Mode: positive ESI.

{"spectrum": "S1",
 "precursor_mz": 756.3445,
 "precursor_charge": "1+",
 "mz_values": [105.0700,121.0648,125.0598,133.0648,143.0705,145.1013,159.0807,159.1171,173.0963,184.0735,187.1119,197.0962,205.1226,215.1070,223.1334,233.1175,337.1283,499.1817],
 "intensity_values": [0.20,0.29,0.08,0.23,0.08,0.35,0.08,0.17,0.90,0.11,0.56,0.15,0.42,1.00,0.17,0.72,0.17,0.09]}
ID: Ion formula probably C36H54NO16+. Estimated probability 0.57. Eluted at 3.4 min.
Fragment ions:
  105.0700 = C8H9+
  121.0648 = C8H9O+
  125.0598 = C7H9O2+
  133.0648 = C9H9O+
  143.0705 = C7H11O3+
  145.1013 = C11H13+
  159.0807 = C11H11O+
  159.1171 = C12H15+
  173.0963 = C12H13O+
  184.0735 = C9H12O4+•
  187.1119 = C13H15O+
  197.0962 = C14H13O+
  205.1226 = C13H17O2+
  215.1070 = C14H15O2+
  223.1334 = C13H19O3+
  233.1175 = C14H17O3+
  337.1283 = C17H21O7+
  499.1817 = C23H31O12+

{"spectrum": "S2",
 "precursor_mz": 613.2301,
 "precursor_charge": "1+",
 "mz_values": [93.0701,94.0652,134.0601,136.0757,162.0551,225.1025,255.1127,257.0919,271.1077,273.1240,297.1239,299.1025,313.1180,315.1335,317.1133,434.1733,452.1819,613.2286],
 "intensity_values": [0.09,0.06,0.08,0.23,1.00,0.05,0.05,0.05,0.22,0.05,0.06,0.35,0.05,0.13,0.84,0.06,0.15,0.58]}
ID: Low-mass fragments fit 94.0652 C6H8N+, 93.0701 C7H9+. Ranked ion formulas (unconfirmed): C33H33N4O8+ (score 0.15, explains 100%). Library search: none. Eluted at 3.4 min.

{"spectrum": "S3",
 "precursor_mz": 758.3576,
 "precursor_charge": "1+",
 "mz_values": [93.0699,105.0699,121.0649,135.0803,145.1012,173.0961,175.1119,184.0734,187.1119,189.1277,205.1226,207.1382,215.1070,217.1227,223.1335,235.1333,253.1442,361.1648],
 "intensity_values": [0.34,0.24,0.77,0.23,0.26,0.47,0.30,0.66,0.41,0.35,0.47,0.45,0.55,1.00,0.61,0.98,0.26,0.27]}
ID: Low-mass fragments fit 145.1012 C11H13+, 105.0699 C8H9+, 93.0699 C7H9+. Ranked ion formulas (unconfirmed): C36H56NO16+ (score 0.25, explains 100%). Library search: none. Eluted at 3.4 min.

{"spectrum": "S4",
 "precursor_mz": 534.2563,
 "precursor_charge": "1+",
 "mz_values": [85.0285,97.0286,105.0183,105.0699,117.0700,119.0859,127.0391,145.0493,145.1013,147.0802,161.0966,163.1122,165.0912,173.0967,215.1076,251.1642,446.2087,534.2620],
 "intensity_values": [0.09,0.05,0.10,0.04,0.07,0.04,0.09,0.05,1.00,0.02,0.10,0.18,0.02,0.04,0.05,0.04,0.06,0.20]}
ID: Ranked ion formulas (unconfirmed): C24H40NO12+ (score 0.60, explains 95%). If right, neutral C24H36O12, [M+NH4]+. Assuming C24H40NO12+: fragment formulas: 215.1076 C14H15O2+, 163.1122 C11H15O+, 161.0966 C11H13O+, 145.1013 C11H13+, 145.0493 C6H9O4+, 127.0391 C6H7O3+, 117.0700 C9H9+, 105.0183 C3H5O4+, 97.0286 C5H5O2+, 85.0285 C4H5O2+. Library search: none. Eluted at 3.4 min.

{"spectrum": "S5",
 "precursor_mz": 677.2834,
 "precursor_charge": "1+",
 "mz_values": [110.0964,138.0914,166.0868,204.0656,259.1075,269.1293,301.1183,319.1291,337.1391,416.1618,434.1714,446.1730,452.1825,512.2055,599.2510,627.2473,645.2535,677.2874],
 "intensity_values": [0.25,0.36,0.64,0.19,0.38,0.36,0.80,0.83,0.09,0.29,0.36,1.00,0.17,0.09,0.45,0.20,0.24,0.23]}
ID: Ion formula probably C35H41N4O10+. This scan alone may not settle the call. Estimated probability 0.82. Eluted at 3.5 min.
Fragment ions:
  110.0964 = C7H12N+
  138.0914 = C8H12NO+
  166.0868 = C9H12NO2+
  204.0656 = C11H10NO3+
  259.1075 = C14H15N2O3+
  269.1293 = C16H17N2O2+
  301.1183 = C16H17N2O4+
  319.1291 = C16H19N2O5+
  337.1391 = C16H21N2O6+
  416.1618 = C24H22N3O4+
  434.1714 = C24H24N3O5+
  446.1730 = C25H24N3O5+
  452.1825 = C24H26N3O6+
  599.2510 = C33H35N4O7+ (C2H6O3 lost)
  627.2473 = C34H35N4O8+ (CH6O2 lost)
  645.2535 = C34H37N4O9+ (CH4O lost)
  677.2874 = C35H41N4O10+ (precursor)

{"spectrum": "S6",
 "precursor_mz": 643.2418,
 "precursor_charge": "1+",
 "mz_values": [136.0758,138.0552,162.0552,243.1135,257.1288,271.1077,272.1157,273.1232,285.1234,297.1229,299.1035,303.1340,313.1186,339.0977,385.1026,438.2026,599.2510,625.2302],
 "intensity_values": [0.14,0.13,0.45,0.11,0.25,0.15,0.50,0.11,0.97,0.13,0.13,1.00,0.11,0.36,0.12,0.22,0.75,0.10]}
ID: Losses from the precursor: CO2 to 599.2510. Low-mass fragments fit 138.0552 C7H8NO2+. Ranked ion formulas (unconfirmed): C34H35N4O9+ (score 0.13, explains 100%). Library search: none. Eluted at 3.5 min.

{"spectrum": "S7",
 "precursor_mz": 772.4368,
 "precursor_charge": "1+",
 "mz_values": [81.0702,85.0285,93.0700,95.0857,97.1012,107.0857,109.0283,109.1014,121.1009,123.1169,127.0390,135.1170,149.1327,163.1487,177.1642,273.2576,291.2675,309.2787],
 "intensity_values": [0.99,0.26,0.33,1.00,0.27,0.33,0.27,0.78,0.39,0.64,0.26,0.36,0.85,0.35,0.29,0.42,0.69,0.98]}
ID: Low-mass fragments fit 163.1487 C12H19+, 149.1327 C11H17+, 135.1170 C10H15+, 123.1169 C9H15+, 121.1009 C9H13+, 109.1014 C8H13+, 107.0857 C8H11+, 97.1012 C7H13+, 95.0857 C7H11+, 93.0700 C7H9+, 85.0285 C4H5O2+, 81.0702 C6H9+. No formula scored well. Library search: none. Eluted at 3.5 min.

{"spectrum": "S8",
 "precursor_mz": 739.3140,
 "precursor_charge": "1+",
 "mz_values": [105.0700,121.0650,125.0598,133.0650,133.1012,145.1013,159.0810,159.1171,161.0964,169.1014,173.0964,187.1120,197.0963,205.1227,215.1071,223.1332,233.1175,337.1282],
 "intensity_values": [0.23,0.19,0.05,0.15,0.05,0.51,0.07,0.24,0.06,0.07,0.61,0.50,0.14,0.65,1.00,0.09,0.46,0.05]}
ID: Ion formula probably C36H51O16+. This ion alone may not settle the call. Estimated probability 0.83. Eluted at 3.5 min.
Fragment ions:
  105.0700 = C8H9+
  121.0650 = C8H9O+
  125.0598 = C7H9O2+
  133.0650 = C9H9O+
  133.1012 = C10H13+
  145.1013 = C11H13+
  159.0810 = C11H11O+
  159.1171 = C12H15+
  161.0964 = C11H13O+
  169.1014 = C13H13+
  173.0964 = C12H13O+
  187.1120 = C13H15O+
  197.0963 = C14H13O+
  205.1227 = C13H17O2+
  215.1071 = C14H15O2+
  223.1332 = C13H19O3+
  233.1175 = C14H17O3+
  337.1282 = C17H21O7+

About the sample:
Source: Cucumis melo
Mass spectrometer: Q Exactive
Study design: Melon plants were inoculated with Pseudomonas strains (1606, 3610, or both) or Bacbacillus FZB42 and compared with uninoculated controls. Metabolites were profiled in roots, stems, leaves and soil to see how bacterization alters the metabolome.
Run details: material: leaf 4; treatment: Bacillus FZB42
Data set: bacterized plants
Accession: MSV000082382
